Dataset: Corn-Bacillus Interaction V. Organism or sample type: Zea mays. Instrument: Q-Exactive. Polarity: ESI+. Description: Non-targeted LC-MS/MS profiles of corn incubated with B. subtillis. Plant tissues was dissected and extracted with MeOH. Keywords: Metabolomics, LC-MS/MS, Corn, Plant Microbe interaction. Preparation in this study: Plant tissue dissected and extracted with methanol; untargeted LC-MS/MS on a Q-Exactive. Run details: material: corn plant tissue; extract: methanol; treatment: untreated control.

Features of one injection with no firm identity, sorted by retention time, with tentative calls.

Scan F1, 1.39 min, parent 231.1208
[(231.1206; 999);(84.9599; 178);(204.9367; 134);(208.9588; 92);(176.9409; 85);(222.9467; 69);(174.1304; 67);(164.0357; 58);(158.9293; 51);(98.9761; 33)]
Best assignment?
Composition C9H20NaO5+; not identified further. Another ion of the same compound would help confirm this.

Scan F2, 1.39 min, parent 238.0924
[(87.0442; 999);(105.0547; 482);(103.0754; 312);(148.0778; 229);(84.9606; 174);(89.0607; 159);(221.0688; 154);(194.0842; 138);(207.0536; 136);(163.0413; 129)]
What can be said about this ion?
Ion C8H16NO7+, likely [M+NH4]+ of C8H12O7; structure open.
Peak formulas, by exact mass: 87.0442 = C4H7O2+ loss of C4H9NO5; 89.0607 = C4H9O2+ loss of C4H7NO5; 103.0754 = C5H11O2+ loss of C3H5NO5; 105.0547 = C4H9O3+ loss of C4H7NO4

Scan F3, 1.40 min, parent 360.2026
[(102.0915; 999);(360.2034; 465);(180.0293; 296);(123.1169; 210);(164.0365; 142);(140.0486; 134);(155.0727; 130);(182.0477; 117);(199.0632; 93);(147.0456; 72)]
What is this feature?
Best ion formula, uncertain: C17H30NO7+. A better scan would help confirm this.
Peak formulas, by exact mass: 102.0915 = C5H12NO+; 123.1169 = C9H15+; 140.0486 = C10H6N+; 155.0727 = C11H9N+•; 180.0293 = C8H6NO4+ loss of C9H24O3; 360.2034 = C17H30NO7+ precursor

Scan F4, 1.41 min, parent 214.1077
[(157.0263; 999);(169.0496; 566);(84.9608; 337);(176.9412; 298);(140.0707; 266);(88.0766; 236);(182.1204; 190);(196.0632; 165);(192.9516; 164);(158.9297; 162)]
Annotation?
Composition C10H16NO4+; not identified further. A better scan would help confirm this. Much of the strong signal is not assigned to this ion.

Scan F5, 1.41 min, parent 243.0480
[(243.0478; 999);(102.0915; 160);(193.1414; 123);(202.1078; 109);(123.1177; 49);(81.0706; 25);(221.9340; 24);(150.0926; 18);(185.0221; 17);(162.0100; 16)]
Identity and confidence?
Best ion formula, uncertain: C8H12NaO7+. Another ion of the same compound would help confirm this.

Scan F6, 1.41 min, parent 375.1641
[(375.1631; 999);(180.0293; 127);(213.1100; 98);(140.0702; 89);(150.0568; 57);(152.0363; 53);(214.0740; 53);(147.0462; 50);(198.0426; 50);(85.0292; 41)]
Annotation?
Losses from the precursor: C6H10O5 to 213.1100. Small ions: 85.0292 C4H5O2+. No formula scored well. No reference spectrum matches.

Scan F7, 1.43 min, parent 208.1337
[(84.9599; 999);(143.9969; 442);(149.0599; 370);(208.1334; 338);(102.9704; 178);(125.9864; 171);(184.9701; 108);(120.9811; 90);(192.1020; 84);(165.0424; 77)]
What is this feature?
Best ion formula, uncertain: C12H18NO2+. Much of the strong signal is not assigned to this ion.

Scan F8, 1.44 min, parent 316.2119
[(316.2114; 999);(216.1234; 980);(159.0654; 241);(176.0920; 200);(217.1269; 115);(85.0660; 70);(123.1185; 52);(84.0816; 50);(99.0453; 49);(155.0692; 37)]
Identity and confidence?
[M+H]+ of C16H29NO5; best candidate, uncertain: COC(=O)CCC(=O)OCCN1C(C)(C)CC(O)CC1(C)C.
Structure candidates for C16H29NO5 [M+H]+, most likely first: COC(=O)CCC(=O)OCCN1C(C)(C)CC(O)CC1(C)C, p=64%; C=C(CC(=O)OC)OOCCN1C(C)(C)CC(O)CC1(C)C, p=6%; COC(=O)CCC(=O)OCCN1C(C)(C)CCC(O)C1(C)C, p=3%; none of these, p=27%
Peak formulas, by exact mass: 84.0816 = C5H10N+; 159.0654 = C7H11O4+ loss of C9H19NO; 176.0920 = C7H14NO4+ loss of C9H16O; 216.1234 = C10H18NO4+ loss of C6H12O; 316.2114 = C16H30NO5+ precursor

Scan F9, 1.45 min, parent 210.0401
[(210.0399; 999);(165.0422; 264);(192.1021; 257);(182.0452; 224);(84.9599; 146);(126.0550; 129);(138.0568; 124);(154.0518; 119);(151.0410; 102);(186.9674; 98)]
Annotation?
Composition C9H8NO5+; not identified further. A better scan would help confirm this.

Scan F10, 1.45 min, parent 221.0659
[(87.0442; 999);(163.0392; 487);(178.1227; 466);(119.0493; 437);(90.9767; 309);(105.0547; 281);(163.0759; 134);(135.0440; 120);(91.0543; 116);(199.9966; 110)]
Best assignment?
Composition C8H13O7+; not identified further. Another ion of the same compound would help confirm this.

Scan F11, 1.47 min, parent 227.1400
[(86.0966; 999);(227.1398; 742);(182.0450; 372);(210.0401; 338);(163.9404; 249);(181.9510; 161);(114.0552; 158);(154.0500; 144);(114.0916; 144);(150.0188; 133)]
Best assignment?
Ion C11H19N2O3+, likely [M+H]+ of C11H18N2O3; structure open. Class: Carboxylic acids and derivatives.
Peak formulas, by exact mass: 86.0966 = C5H12N+ loss of C6H7NO3; 114.0552 = C5H8NO2+ loss of C6H11NO; 114.0916 = C6H12NO+ loss of C5H7NO2; 154.0500 = C7H8NO3+ loss of C4H11N; 227.1398 = C11H19N2O3+ precursor

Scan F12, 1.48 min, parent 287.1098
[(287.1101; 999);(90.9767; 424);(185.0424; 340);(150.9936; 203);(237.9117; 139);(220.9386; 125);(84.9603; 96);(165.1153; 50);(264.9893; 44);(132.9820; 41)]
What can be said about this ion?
Best ion formula, uncertain: C11H20NaO7+. A better scan would help confirm this.

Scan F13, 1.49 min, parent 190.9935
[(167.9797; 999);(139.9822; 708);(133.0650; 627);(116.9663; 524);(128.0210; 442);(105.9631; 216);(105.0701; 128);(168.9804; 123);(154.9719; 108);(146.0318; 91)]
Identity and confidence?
Likely inorganic or metal-containing ion.

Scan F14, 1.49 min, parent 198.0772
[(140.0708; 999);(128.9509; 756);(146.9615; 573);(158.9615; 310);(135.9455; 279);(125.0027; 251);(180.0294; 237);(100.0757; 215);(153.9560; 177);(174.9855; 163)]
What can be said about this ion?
Best ion formula, uncertain: C9H12NO4+. A better scan would help confirm this. Much of the strong signal is not assigned to this ion.

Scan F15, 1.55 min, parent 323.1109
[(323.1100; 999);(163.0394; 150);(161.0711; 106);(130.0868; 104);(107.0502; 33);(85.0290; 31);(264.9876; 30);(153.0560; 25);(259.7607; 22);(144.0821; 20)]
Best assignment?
Best ion formula, uncertain: C14H20NaO7+. Another ion of the same compound would help confirm this.

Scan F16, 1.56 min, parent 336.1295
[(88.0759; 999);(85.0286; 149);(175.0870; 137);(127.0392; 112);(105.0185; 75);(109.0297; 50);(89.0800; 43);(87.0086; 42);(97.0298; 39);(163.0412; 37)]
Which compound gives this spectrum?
Best ion formula, uncertain: C13H22NO9+.
Peak formulas, by exact mass: 85.0286 = C4H5O2+; 87.0086 = C3H3O3+; 88.0759 = C4H10NO+; 105.0185 = C3H5O4+; 127.0392 = C6H7O3+

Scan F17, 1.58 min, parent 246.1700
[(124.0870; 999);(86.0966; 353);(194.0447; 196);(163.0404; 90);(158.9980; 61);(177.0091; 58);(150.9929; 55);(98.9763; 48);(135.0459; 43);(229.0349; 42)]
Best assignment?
Best ion formula, uncertain: C12H24NO4+. The call may need more than this one scan.

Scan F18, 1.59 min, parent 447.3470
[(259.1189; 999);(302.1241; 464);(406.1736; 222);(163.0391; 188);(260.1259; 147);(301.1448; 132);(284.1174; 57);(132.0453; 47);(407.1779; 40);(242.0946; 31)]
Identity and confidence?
Best ion formula, uncertain: C28H47O4+. Much of the strong signal is not assigned to this ion.

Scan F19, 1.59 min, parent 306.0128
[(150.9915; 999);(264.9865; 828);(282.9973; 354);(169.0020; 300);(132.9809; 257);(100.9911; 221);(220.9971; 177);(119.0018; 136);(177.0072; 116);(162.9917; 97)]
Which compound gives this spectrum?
Probably not a sample metabolite as such: iron adduct ion, FeC6H15N2O7Na+.

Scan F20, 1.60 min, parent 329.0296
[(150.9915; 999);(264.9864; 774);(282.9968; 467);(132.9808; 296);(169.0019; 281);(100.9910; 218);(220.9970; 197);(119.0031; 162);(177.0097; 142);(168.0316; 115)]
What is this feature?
Probably not a sample metabolite as such: calcium adduct ion, CaC10H13N2O8+.

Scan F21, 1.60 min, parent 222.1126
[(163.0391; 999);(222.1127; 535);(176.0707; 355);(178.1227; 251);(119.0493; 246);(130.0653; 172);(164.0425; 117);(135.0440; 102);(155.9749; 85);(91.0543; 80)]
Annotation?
Ion C12H16NO3+, likely [M+H]+ of C12H15NO3; structure open.
Structure candidates for C12H15NO3 [M+H]+, most likely first: 3-(3,4-dihydroxyphenyl)-N-propylprop-2-enamide, CCCNC(=O)C=Cc1ccc(O)c(O)c1, p=21%; 3-(3,4-dihydroxyphenyl)-N-propan-2-ylprop-2-enamide, CC(C)NC(=O)C=Cc1ccc(O)c(O)c1, p=8%; none of these, p=71%
Peak formulas, by exact mass: 91.0543 = C7H7+ loss of C5H9NO3; 119.0493 = C8H7O+ loss of C4H9NO2; 130.0653 = C9H8N+ loss of C3H8O3; 135.0440 = C8H7O2+ loss of C4H9NO; 163.0391 = C9H7O3+ loss of C3H9N; 176.0707 = C10H10NO2+ loss of C2H6O; 178.1227 = C11H16NO+ loss of CO2; 222.1127 = C12H16NO3+ precursor

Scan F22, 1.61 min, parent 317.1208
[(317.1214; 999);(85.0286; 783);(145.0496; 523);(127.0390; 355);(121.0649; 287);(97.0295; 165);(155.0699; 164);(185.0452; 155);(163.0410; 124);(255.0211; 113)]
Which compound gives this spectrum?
Ion C12H22NaO8+, likely [M+Na]+ of C12H22O8; structure open.
Peak formulas, by exact mass: 85.0286 = C4H5O2+; 121.0649 = C8H9O+ loss of C4H13NaO7; 127.0390 = C6H7O3+ loss of C6H15NaO5; 145.0496 = C6H9O4+ loss of C6H13NaO4; 155.0699 = C8H11O3+ loss of C4H11NaO5; 317.1214 = C12H22NaO8+ precursor

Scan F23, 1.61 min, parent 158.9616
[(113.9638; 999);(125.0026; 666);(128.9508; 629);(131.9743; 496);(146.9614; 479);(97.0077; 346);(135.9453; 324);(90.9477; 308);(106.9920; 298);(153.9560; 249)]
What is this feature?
Likely inorganic or metal-containing ion.

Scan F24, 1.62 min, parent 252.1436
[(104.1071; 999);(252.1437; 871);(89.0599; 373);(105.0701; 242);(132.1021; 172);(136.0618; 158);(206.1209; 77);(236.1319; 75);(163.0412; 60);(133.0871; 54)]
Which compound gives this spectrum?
Ion C10H22NO6+, likely [M]+ of C10H22NO6; structure open. A better scan would help confirm this.
Structure candidates for C10H22NO6 [M]+, most likely first: C[N+](C)(C)CCOC(=O)C(O)C(O)C(O)CO (in silico), p=14%; none of these, p=86%
Peak formulas, by exact mass: 89.0599 = C4H9O2+ loss of C6H13NO4; 104.1071 = C5H14NO+ loss of C5H8O5; 105.0701 = C8H9+ loss of C2H13NO6; 132.1021 = C6H14NO2+ loss of C4H8O4; 252.1437 = C10H22NO6+ precursor

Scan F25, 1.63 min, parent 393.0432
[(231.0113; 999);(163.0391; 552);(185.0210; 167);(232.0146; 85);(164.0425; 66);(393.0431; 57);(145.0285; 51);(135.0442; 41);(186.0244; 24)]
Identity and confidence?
[M+Na]+ of C15H14O11; best candidate, uncertain: 2-O-Caffeoylhydroxycitric acid, O=C(O)CC(O)(C(=O)O)C(OC(=O)C=Cc1ccc(O)c(O)c1)C(=O)O.
Structure candidates for C15H14O11 [M+Na]+, most likely first: 2-O-Caffeoylhydroxycitric acid, O=C(O)CC(O)(C(=O)O)C(OC(=O)C=Cc1ccc(O)c(O)c1)C(=O)O, p=59%; none of these, p=41%
Peak formulas, by exact mass: 135.0442 = C8H7O2+; 145.0285 = C9H5O2+; 163.0391 = C9H7O3+; 185.0210 = C9H6NaO3+; 231.0113 = C6H8NaO8+ loss of C9H6O3; 393.0431 = C15H14NaO11+ precursor

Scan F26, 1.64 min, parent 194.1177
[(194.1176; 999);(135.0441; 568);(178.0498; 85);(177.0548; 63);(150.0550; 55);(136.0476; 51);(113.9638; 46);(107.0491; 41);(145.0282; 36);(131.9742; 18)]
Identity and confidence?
Best ion formula, uncertain: C11H16NO2+.
Peak formulas, by exact mass: 107.0491 = C7H7O+ loss of C4H9NO; 135.0441 = C8H7O2+ loss of C3H9N; 150.0550 = C8H8NO2+ loss of C3H8; 194.1176 = C11H16NO2+ precursor

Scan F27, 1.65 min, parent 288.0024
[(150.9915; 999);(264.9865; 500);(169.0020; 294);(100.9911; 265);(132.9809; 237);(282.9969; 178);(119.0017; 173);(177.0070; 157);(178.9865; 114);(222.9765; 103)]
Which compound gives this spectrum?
Probably not a sample metabolite as such: calcium adduct ion, CaC9H9N2O5Na+.

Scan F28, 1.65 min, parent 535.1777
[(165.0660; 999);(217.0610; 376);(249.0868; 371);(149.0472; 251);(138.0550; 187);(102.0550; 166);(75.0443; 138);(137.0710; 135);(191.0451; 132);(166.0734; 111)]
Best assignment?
Small ions: 102.0550 C4H8NO2+, 75.0443 C3H7O2+. Tentative formulas, best first: C21H31N2O14+ 0.37. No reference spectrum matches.

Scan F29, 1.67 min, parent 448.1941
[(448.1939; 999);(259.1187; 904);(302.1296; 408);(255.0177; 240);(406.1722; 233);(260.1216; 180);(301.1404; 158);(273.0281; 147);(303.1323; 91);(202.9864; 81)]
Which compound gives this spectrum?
Best ion formula, uncertain: C19H26N7O6+.
Peak formulas, by exact mass: 273.0281 = C13H7NO6+•; 406.1722 = C18H24N5O6+ loss of CH2N2; 448.1939 = C19H26N7O6+ precursor

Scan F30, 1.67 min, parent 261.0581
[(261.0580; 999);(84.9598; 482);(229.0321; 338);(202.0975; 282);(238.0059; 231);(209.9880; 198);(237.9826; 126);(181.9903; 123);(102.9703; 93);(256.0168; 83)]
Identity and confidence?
Probably not a sample metabolite as such: calcium adduct ion, CaC8H17N2O3S+.

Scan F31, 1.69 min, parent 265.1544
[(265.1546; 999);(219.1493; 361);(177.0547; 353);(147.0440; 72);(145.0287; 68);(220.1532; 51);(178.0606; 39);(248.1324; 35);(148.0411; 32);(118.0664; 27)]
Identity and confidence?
[M+H]+ of C14H20N2O3, probably Feruloylputrescine, COc1cc(C=CC(=O)NCCCCN)ccc1O. Class: Cinnamic acids and derivatives.
Structure candidates for C14H20N2O3 [M+H]+, most likely first: Feruloylputrescine, COc1cc(C=CC(=O)NCCCCN)ccc1O, p=75%; none of these, p=25%
Peak formulas, by exact mass: 145.0287 = C9H5O2+ loss of C5H16N2O; 147.0440 = C9H7O2+ coumaroyl acylium; 177.0547 = C10H9O3+ feruloyl acylium; 219.1493 = C13H19N2O+ loss of CH2O2; 265.1546 = C14H21N2O3+ precursor

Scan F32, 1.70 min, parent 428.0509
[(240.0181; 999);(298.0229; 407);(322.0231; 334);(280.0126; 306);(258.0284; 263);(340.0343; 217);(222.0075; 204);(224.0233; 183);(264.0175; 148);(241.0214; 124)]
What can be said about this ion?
Tentative formulas, best first: C13H20NO11P2+ 0.13. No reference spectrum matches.

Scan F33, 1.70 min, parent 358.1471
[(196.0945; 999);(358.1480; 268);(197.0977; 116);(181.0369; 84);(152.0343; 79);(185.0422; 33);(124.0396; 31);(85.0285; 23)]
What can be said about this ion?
Losses from the precursor: C6H10O5 to 196.0945. Tentative formulas, best first: C14H25NNaO8+ 0.24. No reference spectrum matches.

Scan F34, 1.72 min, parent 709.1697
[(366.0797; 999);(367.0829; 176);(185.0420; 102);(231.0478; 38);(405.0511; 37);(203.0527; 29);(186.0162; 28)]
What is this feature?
Best ion formula, uncertain: C28H34N2NaO18+.
Peak formulas, by exact mass: 185.0420 = C6H10NaO5+; 366.0797 = C14H17NNaO9+
